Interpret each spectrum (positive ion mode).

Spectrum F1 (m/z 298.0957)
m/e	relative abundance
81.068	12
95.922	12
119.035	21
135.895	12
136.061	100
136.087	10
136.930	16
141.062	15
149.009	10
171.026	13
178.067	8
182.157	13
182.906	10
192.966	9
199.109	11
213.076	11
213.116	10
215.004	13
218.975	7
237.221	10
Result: The ion is C11H16N5O3S+. This scan alone may not settle the call. Retention 2.9 min.

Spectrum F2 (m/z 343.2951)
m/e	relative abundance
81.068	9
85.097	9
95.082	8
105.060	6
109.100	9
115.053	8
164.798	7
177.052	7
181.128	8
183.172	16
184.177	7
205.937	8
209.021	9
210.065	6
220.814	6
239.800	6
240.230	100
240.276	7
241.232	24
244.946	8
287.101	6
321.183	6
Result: The ion is C19H39N2O3+. Retention 5.5 min.

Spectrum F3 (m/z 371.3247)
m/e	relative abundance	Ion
85.101	8	C6H13+
109.104	12
111.117	8	C8H15+
112.123	6
123.117	8	C9H15+
143.087	8
175.016	8
177.028	7
182.965	7
211.228	6
229.800	7
232.927	7
250.729	7
255.168	6
268.262	100	C17H34NO+
268.297	6
269.076	6
269.268	23
313.287	7
325.375	7
336.093	10
339.224	8
Result: Ion formula probably C21H43N2O3+. (p = 0.82). Retention 6.1 min.

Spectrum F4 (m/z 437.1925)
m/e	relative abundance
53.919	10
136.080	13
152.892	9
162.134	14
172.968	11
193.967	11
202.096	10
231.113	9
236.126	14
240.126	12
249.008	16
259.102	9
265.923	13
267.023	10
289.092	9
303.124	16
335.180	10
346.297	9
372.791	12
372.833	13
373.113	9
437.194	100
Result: Ion formula probably C24H30NaO6+. This scan alone may not settle the call. Retention 6.1 min.

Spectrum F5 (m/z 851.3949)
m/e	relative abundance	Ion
167.116	10
264.221	8
271.099	8
326.772	8
394.322	8
415.204	9
416.201	8
437.192	100
438.194	56	C31H27NaO+•
438.275	9
439.200	8
471.881	9
509.909	9
544.029	10
594.824	9
644.041	8
677.042	8
698.746	10
725.983	9
735.349	8
808.014	8
808.993	10
Result: Ion formula probably C48H60NaO12+. This scan alone may not settle the call. (p = 0.71). Retention 6.1 min.

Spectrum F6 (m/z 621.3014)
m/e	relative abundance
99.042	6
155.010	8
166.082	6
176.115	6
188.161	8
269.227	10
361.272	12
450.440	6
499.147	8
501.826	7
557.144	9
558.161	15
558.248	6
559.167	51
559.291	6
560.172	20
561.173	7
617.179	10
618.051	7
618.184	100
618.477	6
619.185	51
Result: Ion formula probably C34H46NaO9+. This scan alone may not settle the call. Much of the strong signal is not assigned to this ion. Retention 6.5 min.

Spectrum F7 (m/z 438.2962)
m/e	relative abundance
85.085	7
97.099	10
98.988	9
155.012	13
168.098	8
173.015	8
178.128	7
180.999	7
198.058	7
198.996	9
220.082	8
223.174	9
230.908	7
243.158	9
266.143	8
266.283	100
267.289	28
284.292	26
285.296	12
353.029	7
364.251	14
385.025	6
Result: A weak lead: LPE O-16:1, C21H44NO6P, [M+H]+. Retention 6.9 min.

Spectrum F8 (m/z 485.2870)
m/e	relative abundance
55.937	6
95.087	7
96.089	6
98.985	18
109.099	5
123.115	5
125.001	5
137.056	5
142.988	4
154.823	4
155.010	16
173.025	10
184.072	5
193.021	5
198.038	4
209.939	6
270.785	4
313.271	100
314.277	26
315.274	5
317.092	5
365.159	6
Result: The ion is C22H46O9P+. Retention 7.0 min.

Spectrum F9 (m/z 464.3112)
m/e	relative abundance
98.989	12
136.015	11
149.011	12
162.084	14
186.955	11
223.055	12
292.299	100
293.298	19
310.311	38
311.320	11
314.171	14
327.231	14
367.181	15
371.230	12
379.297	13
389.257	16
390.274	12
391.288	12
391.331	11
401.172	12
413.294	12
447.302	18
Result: The ion is C23H47NO6P+. This scan alone may not settle the call. Retention 7.1 min.

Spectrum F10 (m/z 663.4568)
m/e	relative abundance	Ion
105.068	3
106.045	3
174.063	3
184.091	3
224.814	3
233.975	3
319.028	3
324.752	3
325.212	21	C20H30NaO2+
326.216	3
326.248	3
341.206	5
342.090	3
343.146	4
343.225	100
344.228	25
345.228	5
346.222	3
349.229	5
379.256	3
463.298	3
661.453	6
Result: Ion formula probably C40H64NaO6+. This scan alone may not settle the call. (p = 0.82). Retention 7.2 min.

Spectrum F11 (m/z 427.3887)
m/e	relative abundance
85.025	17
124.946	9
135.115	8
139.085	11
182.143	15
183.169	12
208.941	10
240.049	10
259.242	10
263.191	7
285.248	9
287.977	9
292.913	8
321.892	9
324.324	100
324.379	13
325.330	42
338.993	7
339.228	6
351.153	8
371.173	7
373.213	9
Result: The ion is C25H51N2O3+. This scan alone may not settle the call. Retention 7.5 min.

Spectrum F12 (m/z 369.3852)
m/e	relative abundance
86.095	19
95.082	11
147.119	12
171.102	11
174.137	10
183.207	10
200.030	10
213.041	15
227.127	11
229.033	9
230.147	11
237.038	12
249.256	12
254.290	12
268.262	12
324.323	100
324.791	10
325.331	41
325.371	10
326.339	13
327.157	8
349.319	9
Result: Ion formula probably C23H49N2O+. This scan alone may not settle the call. Retention 8.2 min.

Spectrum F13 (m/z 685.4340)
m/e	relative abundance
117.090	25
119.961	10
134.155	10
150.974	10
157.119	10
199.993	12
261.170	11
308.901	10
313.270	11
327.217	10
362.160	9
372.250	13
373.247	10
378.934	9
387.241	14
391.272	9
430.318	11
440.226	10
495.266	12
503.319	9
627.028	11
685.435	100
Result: The ion is C42H63NaO4P+. Another ion of the same compound would help confirm this. Retention 9.4 min.

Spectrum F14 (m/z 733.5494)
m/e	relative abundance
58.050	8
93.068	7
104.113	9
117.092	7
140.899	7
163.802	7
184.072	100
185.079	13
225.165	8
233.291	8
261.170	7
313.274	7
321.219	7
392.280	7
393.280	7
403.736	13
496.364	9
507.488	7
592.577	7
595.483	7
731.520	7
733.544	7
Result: Ion formula probably C39H78N2O8P+. Retention 9.4 min.

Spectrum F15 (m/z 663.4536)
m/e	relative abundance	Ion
133.114	6
134.019	6
261.165	6
277.155	5	C13H26O4P+
291.211	5	C22H27+
400.738	5
439.200	30
463.545	6
476.326	5
495.268	100	C30H40O4P+
496.270	42
496.357	6
497.272	8
551.330	60	C34H48O4P+
552.329	30
553.323	10
607.386	21
608.392	25
609.386	6
660.472	11
661.464	9
663.449	10	precursor
Result: [M+H]+ of C42H63O4P, probably Tris(2,4-di-tert-butylphenyl)phosphate, CC(C)(C)c1ccc(OP(=O)(Oc2ccc(C(C)(C)C)cc2C(C)(C)C)Oc2ccc(C(C)(C)C)cc2C(C)(C)C)c(C(C)(C)C)c1. Class: Organic phosphoric acids and derivatives. (p = 0.79). Retention 9.6 min.
Chance of each structure for C42H63O4P [M+H]+: Tris(2,4-di-tert-butylphenyl)phosphate, CC(C)(C)c1ccc(OP(=O)(Oc2ccc(C(C)(C)C)cc2C(C)(C)C)Oc2ccc(C(C)(C)C)cc2C(C)(C)C)c(C(C)(C)C)c1 (79%) | other (21%)

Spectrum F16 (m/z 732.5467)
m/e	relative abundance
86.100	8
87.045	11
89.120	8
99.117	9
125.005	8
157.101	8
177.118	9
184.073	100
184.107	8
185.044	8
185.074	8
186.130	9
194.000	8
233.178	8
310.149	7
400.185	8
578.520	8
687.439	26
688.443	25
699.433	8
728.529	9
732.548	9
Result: Fragments with one fitting formula: 157.101 C12H13+, 99.117 C7H15+, 87.045 C4H7O2+. Retention 9.9 min.

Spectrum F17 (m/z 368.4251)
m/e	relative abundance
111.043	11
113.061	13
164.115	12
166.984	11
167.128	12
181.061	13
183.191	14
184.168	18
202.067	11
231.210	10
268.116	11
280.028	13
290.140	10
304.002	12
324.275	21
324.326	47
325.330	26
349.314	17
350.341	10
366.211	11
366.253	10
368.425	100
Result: Ion formula probably C25H54N+. This scan alone may not settle the call. Much of the strong signal is not assigned to this ion. Retention 10.4 min.

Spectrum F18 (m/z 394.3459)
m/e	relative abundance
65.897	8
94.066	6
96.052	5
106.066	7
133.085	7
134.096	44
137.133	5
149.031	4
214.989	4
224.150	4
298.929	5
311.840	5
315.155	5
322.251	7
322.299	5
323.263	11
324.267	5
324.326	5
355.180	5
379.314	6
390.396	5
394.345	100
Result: Ion C28H44N+, likely [M+H]+ of C28H43N; structure open. Retention 10.6 min.

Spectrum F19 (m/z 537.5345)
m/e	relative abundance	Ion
95.084	4
132.990	4
162.043	4
168.202	4
173.104	4
182.906	3
238.856	3
254.247	9	C16H32NO+
276.920	4
281.293	14	C18H37N2+
282.228	4
282.278	100	C18H36NO+
283.283	31
284.285	10
285.178	3
299.308	29
300.307	4
381.792	7
415.808	4
469.354	4
535.329	3
535.370	4
Result: Ion formula probably C34H69N2O2+. This scan alone may not settle the call. (p = 0.82). Retention 10.7 min.
Chance of each structure for C34H68N2O2 [M+H]+: N-[2-(hexadecanoylamino)ethyl]hexadecanamide, CCCCCCCCCCCCCCCC(=O)NCCNC(=O)CCCCCCCCCCCCCCC (27%) | 2-hexyl-N-[2-(2-hexyldecanoylamino)ethyl]decanamide, CCCCCCCCC(CCCCCC)C(=O)NCCNC(=O)C(CCCCCC)CCCCCCCC (5%) | other (68%)

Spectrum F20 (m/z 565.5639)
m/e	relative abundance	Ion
71.977	11
115.984	9
277.724	8
281.295	13	C18H37N2+
282.278	100	C18H36NO+
283.210	9
283.283	24
284.818	8
286.047	9
299.300	39
309.329	25
310.247	9
310.309	92	C20H40NO+
311.316	29
327.336	23	C20H43N2O+
331.094	8
360.021	9
389.249	9
438.296	8
462.501	9	C32H64N+
522.373	9
562.323	8
Result: Tentatively N-[2-(hexadecanoylamino)ethyl]octadecanamide, CCCCCCCCCCCCCCCCCC(=O)NCCNC(=O)CCCCCCCCCCCCCCC or a related isomer (C36H72N2O2, [M+H]+). This scan alone may not settle the call. (p = 0.69). Retention 10.8 min.
Chance of each structure for C36H72N2O2 [M+H]+: N-[2-(hexadecanoylamino)ethyl]octadecanamide, CCCCCCCCCCCCCCCCCC(=O)NCCNC(=O)CCCCCCCCCCCCCCC (69%) | other (31%)

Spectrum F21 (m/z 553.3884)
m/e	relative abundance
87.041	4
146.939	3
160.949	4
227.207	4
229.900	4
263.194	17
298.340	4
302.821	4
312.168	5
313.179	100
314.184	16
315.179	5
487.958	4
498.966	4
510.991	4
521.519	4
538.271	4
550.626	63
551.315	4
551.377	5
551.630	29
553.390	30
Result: Ion formula probably C33H54NaO5+. This scan alone may not settle the call. Retention 11.0 min.

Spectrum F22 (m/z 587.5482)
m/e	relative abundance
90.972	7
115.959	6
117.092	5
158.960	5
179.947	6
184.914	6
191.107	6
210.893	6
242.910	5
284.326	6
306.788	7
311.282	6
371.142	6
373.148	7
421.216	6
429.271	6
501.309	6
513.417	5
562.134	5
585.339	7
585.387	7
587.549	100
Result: Ion formula probably C36H72N2NaO2+. Another ion of the same compound would help confirm this. Retention 11.1 min.

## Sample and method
Organism: Mus musculus
Acquired on: maXis
Study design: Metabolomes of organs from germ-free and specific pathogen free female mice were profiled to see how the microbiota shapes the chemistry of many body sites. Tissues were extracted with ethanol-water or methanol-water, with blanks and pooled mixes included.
Extract: ethanol-water (9:1)
Method: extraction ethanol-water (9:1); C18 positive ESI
Health: healthy
Sex: female
Genotype: specific pathogen free
Title: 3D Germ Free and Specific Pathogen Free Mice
